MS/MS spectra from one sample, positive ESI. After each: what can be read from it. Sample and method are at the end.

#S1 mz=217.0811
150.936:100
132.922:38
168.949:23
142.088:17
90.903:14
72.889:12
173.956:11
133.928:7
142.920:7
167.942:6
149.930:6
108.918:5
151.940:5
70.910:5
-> Likely inorganic or metal-containing ion. Eluted at 591 s.

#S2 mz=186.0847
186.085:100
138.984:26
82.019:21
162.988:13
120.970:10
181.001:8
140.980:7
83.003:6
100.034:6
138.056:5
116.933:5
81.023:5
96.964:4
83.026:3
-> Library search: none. Formula: undetermined. Eluted at 594 s.

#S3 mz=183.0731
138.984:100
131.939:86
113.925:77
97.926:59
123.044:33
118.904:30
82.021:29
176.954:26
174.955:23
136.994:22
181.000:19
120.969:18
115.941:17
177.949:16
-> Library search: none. Formula: undetermined. Eluted at 590 s.

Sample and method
Sample origin: Pseudo-nitzschia multistriata
Acquired on: impact HD
Study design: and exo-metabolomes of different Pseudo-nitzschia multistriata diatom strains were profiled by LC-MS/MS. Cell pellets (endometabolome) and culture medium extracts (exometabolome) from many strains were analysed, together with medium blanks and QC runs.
Extract: methanol; C18 solid phase extraction
Material: culture supernatant (exometabolome)
Dataset: Pseudo-nitzschia multistriata
